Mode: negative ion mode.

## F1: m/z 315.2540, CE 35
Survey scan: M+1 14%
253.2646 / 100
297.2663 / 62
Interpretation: Tentative composition C18H35O4-. Some main peaks are unassigned, so the spectrum may be mixed. tR 6084 s.

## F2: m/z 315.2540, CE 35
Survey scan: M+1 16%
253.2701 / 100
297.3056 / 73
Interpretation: Tentative composition C18H35O4-. Some main peaks are unassigned, so the spectrum may be mixed. tR 6105 s.

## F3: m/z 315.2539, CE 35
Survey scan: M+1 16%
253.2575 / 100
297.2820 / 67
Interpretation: Tentative composition C18H35O4-. Some main peaks are unassigned, so the spectrum may be mixed. tR 6107 s.

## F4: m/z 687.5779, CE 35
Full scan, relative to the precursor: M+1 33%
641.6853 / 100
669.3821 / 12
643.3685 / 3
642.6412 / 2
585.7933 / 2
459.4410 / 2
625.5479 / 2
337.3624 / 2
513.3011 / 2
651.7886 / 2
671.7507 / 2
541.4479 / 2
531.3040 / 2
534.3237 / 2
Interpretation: Tentative composition C40H79O8-. Some main peaks are unassigned, so the spectrum may be mixed. tR 6118 s.

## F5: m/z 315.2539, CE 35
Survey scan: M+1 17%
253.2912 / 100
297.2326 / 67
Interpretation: Tentative composition C18H35O4-. Some main peaks are unassigned, so the spectrum may be mixed. tR 6133 s.

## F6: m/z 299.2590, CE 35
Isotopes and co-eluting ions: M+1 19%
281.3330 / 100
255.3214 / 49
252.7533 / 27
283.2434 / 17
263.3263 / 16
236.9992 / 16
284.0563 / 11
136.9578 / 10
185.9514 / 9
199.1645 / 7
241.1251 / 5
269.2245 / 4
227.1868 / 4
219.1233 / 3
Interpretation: Tentative composition C18H35O3-. Some main peaks are unassigned, so the spectrum may be mixed. tR 6143 s.

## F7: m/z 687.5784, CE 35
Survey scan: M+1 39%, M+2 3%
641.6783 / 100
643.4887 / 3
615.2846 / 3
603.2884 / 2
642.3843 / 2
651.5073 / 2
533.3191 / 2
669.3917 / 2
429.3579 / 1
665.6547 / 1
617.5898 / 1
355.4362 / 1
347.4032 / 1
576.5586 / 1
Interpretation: Tentative composition C40H79O8-. This scan alone may not settle the call. Some main peaks are unassigned, so the spectrum may be mixed. tR 6181 s.

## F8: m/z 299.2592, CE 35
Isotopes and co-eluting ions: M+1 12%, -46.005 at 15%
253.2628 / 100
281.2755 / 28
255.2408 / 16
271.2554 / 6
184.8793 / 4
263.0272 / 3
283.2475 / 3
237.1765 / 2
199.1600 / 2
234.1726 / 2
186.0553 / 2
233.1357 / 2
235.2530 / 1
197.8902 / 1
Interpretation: Tentative composition C18H35O3-. Some main peaks are unassigned, so the spectrum may be mixed. tR 6194 s.

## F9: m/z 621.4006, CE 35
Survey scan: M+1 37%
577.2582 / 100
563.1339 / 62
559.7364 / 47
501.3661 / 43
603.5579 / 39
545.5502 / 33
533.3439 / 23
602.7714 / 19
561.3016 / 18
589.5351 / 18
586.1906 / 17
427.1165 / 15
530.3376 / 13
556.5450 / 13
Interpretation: Tentative composition C35H57O9-. Some main peaks are unassigned, so the spectrum may be mixed. tR 6201 s.

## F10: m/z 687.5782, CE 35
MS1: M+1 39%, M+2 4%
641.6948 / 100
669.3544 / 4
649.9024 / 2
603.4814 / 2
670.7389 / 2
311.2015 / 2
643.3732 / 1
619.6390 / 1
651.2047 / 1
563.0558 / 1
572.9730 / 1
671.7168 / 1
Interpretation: Reads as inorganic or metal-containing ion. tR 6254 s.

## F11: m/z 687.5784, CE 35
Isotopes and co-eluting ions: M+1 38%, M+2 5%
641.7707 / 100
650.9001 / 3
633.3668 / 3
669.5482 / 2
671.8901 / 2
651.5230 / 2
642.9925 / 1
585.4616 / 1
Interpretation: Reads as inorganic or metal-containing ion. tR 6284 s.

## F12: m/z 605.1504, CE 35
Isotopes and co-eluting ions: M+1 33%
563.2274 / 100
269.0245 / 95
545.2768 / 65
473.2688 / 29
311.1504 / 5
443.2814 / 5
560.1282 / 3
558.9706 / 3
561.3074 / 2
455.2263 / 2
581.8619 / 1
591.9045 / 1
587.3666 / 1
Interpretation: Ion formula C28H29O15-; adduct and structure open. This scan alone may not settle the call. Some main peaks are unassigned, so the spectrum may be mixed. tR 6310 s.

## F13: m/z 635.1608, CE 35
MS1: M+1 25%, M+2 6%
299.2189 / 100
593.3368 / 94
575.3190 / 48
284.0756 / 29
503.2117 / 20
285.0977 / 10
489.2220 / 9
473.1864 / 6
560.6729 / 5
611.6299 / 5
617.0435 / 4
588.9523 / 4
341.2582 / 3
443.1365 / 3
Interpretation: Tentative composition C29H31O16-. Some main peaks are unassigned, so the spectrum may be mixed. tR 6311 s.

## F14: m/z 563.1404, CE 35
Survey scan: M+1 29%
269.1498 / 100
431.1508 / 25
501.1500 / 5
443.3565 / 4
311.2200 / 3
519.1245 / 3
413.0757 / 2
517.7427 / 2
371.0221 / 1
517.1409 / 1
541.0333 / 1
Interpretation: Ion formula C26H27O14-; adduct and structure open. This scan alone may not settle the call. Some main peaks are unassigned, so the spectrum may be mixed. tR 6311 s.

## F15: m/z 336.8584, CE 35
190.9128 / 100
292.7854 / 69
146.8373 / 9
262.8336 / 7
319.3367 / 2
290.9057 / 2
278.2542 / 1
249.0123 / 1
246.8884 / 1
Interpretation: Reads as inorganic or metal-containing ion. tR 6314 s.

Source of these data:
Listed for the study as a whole: Petroselinum crispum, blank sample
Mass spectrometer: LTQ-FT (Thermo Fisher Scientific)
Sample: organism: Petroselinum crispum; tissue: root; cultivar: Paramount
Data set: LC-MS analysis of parsley
